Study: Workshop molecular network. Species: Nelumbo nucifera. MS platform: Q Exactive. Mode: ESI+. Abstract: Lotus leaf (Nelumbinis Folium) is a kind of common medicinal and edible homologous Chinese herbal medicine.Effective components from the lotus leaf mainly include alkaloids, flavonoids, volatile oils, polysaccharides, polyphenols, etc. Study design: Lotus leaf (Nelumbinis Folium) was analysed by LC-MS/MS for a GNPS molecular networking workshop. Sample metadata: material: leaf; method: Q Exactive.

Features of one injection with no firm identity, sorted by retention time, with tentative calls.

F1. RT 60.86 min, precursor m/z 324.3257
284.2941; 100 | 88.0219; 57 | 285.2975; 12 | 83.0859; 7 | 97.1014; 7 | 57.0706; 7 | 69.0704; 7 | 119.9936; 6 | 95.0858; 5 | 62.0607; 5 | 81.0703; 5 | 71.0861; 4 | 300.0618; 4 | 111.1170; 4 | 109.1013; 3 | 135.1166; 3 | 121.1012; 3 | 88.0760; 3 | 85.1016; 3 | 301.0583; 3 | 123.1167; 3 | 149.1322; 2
Best ion formula, uncertain: C21H42NO+.

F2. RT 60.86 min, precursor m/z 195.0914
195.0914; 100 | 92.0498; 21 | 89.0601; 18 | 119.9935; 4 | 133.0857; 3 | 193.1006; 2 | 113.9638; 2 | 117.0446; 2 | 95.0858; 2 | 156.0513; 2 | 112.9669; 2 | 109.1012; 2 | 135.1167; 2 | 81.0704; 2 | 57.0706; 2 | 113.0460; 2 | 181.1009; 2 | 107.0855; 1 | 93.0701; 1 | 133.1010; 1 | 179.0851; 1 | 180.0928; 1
Best ion formula, uncertain: C13H11N2+. May be an in-source fragment.

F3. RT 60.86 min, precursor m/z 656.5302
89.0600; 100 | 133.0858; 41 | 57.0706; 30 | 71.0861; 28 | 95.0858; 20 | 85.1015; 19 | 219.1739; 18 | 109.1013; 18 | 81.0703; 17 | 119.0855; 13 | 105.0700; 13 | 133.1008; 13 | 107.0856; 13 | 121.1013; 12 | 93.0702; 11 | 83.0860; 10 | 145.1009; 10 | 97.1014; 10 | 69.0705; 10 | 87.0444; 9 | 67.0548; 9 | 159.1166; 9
Ion C34H74NO10+, likely [M+NH4]+ of C34H70O10; structure open. Confidence 0.75.
Peaks:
  m/z 219.1739 C15H23O+
  m/z 159.1166 C12H15+
  m/z 145.1009 C11H13+
  m/z 133.1008 C10H13+
  m/z 121.1013 C9H13+
  m/z 119.0855 C9H11+
  m/z 109.1013 C8H13+
  m/z 107.0856 C8H11+
  m/z 105.0700 C8H9+
  m/z 97.1014 C7H13+
  m/z 95.0858 C7H11+
  m/z 93.0702 C7H9+
  m/z 87.0444 C4H7O2+
  m/z 85.1015 C6H13+
  m/z 83.0860 C6H11+
  m/z 81.0703 C6H9+
  m/z 71.0861 C5H11+
  m/z 69.0705 C5H9+
  m/z 67.0548 C5H7+
  m/z 57.0706 C4H9+
Chance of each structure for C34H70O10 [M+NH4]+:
  CCCCCCCCCCCCCCCCOCCOCCOCCOCCOCCOCCOCCOCCOCCO: 15%
  something else: 85%

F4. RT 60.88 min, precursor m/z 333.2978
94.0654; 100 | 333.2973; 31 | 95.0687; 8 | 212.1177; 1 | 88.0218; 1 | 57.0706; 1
Best ion formula, uncertain: C22H38NO+. The selected precursor is its M+1 isotope peak. Confidence 0.60.

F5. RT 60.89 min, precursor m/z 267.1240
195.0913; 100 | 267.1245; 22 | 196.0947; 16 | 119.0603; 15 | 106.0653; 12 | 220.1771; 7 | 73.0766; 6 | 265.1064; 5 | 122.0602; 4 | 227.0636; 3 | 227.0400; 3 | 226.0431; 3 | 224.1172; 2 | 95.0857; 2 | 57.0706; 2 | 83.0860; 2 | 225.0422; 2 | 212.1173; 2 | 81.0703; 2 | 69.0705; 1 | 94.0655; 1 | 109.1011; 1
Formula candidates: C15H15N4O+, score 0.90. Top candidate: [M+H]+ of C15H14N4O. If C15H15N4O+: assigned ions: 195.0913 C13H11N2+, 119.0603 C7H7N2+, 106.0653 C7H8N+, 73.0766 C3H9N2+. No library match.

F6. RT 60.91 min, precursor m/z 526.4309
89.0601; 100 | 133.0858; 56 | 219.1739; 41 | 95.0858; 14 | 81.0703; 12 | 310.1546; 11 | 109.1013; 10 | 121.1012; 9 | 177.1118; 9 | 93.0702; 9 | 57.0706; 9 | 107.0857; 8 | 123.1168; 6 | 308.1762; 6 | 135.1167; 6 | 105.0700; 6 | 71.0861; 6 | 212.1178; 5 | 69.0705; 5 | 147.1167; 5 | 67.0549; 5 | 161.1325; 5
Best ion formula, uncertain: C27H60NO8+. The call may need more than this one scan. Confidence 0.75.
Peaks:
  m/z 219.1739 C15H23O+
  m/z 161.1325 C12H17+
  m/z 147.1167 C11H15+
  m/z 135.1167 C10H15+
  m/z 123.1168 C9H15+
  m/z 121.1012 C9H13+
  m/z 109.1013 C8H13+
  m/z 107.0857 C8H11+
  m/z 105.0700 C8H9+
  m/z 95.0858 C7H11+
  m/z 93.0702 C7H9+
  m/z 81.0703 C6H9+
  m/z 71.0861 C5H11+
  m/z 69.0705 C5H9+
  m/z 67.0549 C5H7+
  m/z 57.0706 C4H9+
Chance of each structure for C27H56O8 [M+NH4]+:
  CCCCCCCCCCCCCOCCOCCOCCOCCOCCOCCOCCO: 26%
  CC(C)CCCCCCCCCCOCCOCCOCCOCCOCCOCCOCCO: 6%
  something else: 68%

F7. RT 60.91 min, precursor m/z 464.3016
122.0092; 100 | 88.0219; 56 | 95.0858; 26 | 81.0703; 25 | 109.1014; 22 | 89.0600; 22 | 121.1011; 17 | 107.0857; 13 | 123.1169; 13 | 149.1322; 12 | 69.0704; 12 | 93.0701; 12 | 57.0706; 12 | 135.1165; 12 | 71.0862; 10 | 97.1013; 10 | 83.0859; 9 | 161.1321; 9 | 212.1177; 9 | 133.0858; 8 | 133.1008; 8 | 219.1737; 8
By mass alone: 149.1322 C11H17+, 135.1165 C10H15+, 133.1008 C10H13+, 133.0858 C6H13O3+, 123.1169 C9H15+, 121.1011 C9H13+, 109.1014 C8H13+, 107.0857 C8H11+, 97.1013 C7H13+, 95.0858 C7H11+, 93.0701 C7H9+, 89.0600 C4H9O2+, 83.0859 C6H11+, 81.0703 C6H9+, 69.0704 C5H9+. No formula scored well. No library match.

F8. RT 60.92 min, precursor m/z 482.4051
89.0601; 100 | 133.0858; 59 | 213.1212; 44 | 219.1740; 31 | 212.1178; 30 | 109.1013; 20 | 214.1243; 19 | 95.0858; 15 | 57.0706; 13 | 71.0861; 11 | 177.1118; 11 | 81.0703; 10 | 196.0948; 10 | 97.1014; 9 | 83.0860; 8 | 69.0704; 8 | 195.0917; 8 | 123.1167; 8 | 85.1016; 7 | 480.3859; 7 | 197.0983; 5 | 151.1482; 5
Best ion formula, uncertain: C25H56NO7+. The call may need more than this one scan. Confidence 0.62.
Peaks:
  m/z 219.1740 C15H23O+
  m/z 151.1482 C11H19+
  m/z 123.1167 C9H15+
  m/z 109.1013 C8H13+
  m/z 97.1014 C7H13+
  m/z 95.0858 C7H11+
  m/z 85.1016 C6H13+
  m/z 83.0860 C6H11+
  m/z 81.0703 C6H9+
  m/z 71.0861 C5H11+
  m/z 69.0704 C5H9+
  m/z 57.0706 C4H9+
Chance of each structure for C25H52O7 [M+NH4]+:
  CCCCCCCCCCCCCOCCOCCOCCOCCOCCOCCO: 20%
  something else: 80%

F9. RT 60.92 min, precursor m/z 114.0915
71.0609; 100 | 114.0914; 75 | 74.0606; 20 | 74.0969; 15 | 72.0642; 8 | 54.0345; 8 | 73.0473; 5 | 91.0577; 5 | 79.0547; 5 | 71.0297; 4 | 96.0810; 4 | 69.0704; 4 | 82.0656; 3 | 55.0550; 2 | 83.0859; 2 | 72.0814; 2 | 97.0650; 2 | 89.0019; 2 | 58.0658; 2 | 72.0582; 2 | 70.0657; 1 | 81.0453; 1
Ion C6H12NO+, likely [M+H]+ of C6H11NO; structure open.

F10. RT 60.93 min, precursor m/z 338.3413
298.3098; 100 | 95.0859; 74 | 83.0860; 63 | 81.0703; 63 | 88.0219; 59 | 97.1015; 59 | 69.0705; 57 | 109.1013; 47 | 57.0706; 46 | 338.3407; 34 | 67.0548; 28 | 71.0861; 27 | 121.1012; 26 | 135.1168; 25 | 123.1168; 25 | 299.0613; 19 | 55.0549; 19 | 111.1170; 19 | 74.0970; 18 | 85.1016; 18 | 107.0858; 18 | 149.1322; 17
The ion is C22H44NO+. Confidence 0.99.
Peaks:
  m/z 338.3407 C22H44NO+ precursor
  m/z 298.3098 C19H40NO+ loss of C3H4
  m/z 149.1322 C11H17+
  m/z 135.1168 C10H15+
  m/z 123.1168 C9H15+
  m/z 121.1012 C9H13+
  m/z 111.1170 C8H15+
  m/z 109.1013 C8H13+
  m/z 107.0858 C8H11+
  m/z 97.1015 C7H13+
  m/z 95.0859 C7H11+
  m/z 85.1016 C6H13+
  m/z 83.0860 C6H11+
  m/z 81.0703 C6H9+
  m/z 74.0970 C4H12N+
  m/z 71.0861 C5H11+
  m/z 69.0705 C5H9+
  m/z 67.0548 C5H7+
  m/z 57.0706 C4H9+
  m/z 55.0549 C4H7+

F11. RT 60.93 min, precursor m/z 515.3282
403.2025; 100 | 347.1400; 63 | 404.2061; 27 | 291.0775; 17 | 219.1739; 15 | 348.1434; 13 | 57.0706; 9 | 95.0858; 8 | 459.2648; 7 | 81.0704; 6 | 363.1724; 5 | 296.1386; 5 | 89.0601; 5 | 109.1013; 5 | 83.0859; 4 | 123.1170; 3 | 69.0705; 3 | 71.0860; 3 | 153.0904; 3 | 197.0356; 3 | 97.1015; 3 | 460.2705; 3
Ion C31H48O4P+, likely [M+H]+ of C31H47O4P; structure open. Confidence 0.73.
Peaks:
  m/z 403.2025 C23H32O4P+
  m/z 363.1724 C20H28O4P+
  m/z 347.1400 C19H24O4P+
  m/z 291.0775 C15H16O4P+
  m/z 219.1739 C15H23O+
  m/z 109.1013 C8H13+
  m/z 95.0858 C7H11+
  m/z 81.0704 C6H9+
  m/z 57.0706 C4H9+

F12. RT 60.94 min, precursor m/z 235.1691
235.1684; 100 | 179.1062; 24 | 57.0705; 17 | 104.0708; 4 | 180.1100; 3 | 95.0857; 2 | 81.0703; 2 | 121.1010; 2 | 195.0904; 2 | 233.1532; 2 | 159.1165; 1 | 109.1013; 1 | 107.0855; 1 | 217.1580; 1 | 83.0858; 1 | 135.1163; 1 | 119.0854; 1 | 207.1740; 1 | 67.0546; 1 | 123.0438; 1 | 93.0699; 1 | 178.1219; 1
[M+H]+ of C15H22O2; a weak lead is 3,5-Ditert-butyl-4-hydroxybenzaldehyde, CC(C)(C)c1cc(C=O)cc(C(C)(C)C)c1O or something close to it. Confidence 0.53.
Peaks:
  m/z 235.1684 C15H23O2+ precursor
  m/z 217.1580 C15H21O+ loss of H2O
  m/z 207.1740 C14H23O+ loss of CO
  m/z 179.1062 C11H15O2+ loss of C4H8
  m/z 159.1165 C12H15+ loss of C3H8O2
  m/z 135.1163 C10H15+
  m/z 123.0438 C7H7O2+
  m/z 121.1010 C9H13+
  m/z 119.0854 C9H11+
  m/z 109.1013 C8H13+
  m/z 107.0855 C8H11+
  m/z 95.0857 C7H11+
  m/z 93.0699 C7H9+
  m/z 83.0858 C6H11+
  m/z 81.0703 C6H9+
  m/z 67.0546 C5H7+
  m/z 57.0705 C4H9+
Chance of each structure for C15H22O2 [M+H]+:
  3,5-Ditert-butyl-4-hydroxybenzaldehyde, CC(C)(C)c1cc(C=O)cc(C(C)(C)C)c1O: 40%
  3,5-Di-tert-butylsalicylaldehyde, CC(C)(C)c1cc(C=O)c(O)c(C(C)(C)C)c1: 6%
  something else: 54%

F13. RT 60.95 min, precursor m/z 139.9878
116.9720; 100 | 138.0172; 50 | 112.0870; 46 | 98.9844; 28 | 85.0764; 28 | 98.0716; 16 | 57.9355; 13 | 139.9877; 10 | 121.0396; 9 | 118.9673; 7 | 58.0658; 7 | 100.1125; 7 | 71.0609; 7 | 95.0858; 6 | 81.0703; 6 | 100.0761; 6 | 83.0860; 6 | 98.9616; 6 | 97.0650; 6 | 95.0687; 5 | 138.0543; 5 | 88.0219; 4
No formula scored well. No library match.

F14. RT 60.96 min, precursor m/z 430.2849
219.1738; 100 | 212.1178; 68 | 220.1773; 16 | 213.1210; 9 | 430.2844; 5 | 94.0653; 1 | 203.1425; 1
Best ion formula, uncertain: C28H36N3O+. Confidence 0.63.
Peaks:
  m/z 430.2844 C28H36N3O+ precursor
  m/z 219.1738 C15H23O+
  m/z 212.1178 C13H14N3+
Chance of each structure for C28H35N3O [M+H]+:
  CC(C)(C)c1cc(CNC(=Nc2ccccc2)Nc2ccccc2)cc(C(C)(C)C)c1O (in silico): 13%
  something else: 87%

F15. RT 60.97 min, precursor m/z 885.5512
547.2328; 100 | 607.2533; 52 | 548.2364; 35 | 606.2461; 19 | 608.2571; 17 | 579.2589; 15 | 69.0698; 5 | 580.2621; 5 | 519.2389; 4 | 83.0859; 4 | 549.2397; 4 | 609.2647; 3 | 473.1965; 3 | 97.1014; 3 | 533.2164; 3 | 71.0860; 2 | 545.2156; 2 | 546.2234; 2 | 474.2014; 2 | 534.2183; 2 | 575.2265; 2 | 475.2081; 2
Best ion formula, uncertain: C55H73N4O6+.

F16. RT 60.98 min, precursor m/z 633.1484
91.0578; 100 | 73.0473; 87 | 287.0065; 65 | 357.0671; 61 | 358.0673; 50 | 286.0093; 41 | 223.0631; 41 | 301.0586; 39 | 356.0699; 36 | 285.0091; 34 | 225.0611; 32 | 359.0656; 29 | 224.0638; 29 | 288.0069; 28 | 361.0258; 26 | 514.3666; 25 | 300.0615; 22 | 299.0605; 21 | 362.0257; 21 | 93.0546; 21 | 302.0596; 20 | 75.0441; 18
By mass alone: 93.0546 C3H9O3+, 75.0441 C3H7O2+. No formula scored well. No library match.

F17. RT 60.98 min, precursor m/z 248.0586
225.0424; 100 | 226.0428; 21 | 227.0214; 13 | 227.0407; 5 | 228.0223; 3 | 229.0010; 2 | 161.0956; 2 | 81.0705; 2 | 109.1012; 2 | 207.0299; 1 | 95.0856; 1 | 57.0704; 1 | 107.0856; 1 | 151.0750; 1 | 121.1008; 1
Reads as siloxane background ion. Confidence 0.95.

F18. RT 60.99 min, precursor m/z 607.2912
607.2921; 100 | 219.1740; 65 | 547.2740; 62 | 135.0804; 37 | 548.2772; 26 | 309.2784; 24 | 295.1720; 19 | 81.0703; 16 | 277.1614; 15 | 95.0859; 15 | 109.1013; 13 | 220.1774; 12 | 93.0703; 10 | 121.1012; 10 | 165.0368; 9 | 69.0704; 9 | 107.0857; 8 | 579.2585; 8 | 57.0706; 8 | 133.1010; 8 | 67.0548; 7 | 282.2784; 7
By mass alone: 135.0804 C9H11O+, 133.1010 C10H13+, 121.1012 C9H13+, 109.1013 C8H13+, 107.0857 C8H11+, 95.0859 C7H11+, 93.0703 C7H9+, 81.0703 C6H9+, 69.0704 C5H9+. No formula scored well. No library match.

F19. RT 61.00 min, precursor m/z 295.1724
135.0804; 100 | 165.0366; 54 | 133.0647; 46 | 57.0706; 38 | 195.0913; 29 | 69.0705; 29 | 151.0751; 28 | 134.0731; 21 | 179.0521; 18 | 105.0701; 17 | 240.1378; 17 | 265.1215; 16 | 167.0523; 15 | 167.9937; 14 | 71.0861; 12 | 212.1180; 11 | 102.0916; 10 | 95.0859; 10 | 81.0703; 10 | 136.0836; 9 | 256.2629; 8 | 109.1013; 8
By mass alone: 135.0804 C9H11O+, 109.1013 C8H13+, 105.0701 C8H9+, 102.0916 C5H12NO+, 95.0859 C7H11+, 81.0703 C6H9+, 71.0861 C5H11+. No formula scored well. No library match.

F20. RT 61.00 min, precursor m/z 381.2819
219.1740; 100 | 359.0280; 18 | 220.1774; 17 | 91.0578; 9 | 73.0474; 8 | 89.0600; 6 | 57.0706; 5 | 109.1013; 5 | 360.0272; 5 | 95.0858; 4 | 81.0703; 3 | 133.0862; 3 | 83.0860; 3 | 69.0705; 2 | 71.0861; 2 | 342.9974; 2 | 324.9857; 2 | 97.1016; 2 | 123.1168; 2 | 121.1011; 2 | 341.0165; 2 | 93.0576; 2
By mass alone: 89.0600 C4H9O2+. Formula candidates: C23H41O2S+, score 0.33. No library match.

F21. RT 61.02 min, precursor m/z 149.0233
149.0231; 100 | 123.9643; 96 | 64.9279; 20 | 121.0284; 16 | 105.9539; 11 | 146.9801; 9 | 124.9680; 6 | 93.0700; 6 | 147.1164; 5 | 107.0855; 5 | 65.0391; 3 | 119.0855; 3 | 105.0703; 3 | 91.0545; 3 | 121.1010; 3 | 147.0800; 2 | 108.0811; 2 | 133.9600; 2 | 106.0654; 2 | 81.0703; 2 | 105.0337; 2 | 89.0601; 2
Best ion formula, uncertain: C8H5O3+. Much of the strong signal is not assigned to this ion.

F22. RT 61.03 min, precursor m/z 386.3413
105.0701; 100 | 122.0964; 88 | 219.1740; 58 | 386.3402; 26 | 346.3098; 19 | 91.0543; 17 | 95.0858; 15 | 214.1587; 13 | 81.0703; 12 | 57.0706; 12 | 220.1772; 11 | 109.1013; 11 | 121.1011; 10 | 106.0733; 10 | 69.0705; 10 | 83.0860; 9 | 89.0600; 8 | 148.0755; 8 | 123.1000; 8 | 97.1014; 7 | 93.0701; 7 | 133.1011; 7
Ion C26H44NO+, likely [M+H]+ of C26H43NO; structure open. Confidence 0.84.
Peaks:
  m/z 386.3402 C26H44NO+ precursor
  m/z 346.3098 C23H40NO+ loss of C3H4
  m/z 219.1740 C15H23O+
  m/z 214.1587 C15H20N+
  m/z 148.0755 C9H10NO+
  m/z 133.1011 C10H13+
  m/z 122.0964 C8H12N+
  m/z 121.1011 C9H13+
  m/z 109.1013 C8H13+
  m/z 105.0701 C8H9+
  m/z 97.1014 C7H13+
  m/z 95.0858 C7H11+
  m/z 93.0701 C7H9+
  m/z 91.0543 C7H7+
  m/z 83.0860 C6H11+
  m/z 81.0703 C6H9+
  m/z 69.0705 C5H9+
  m/z 57.0706 C4H9+
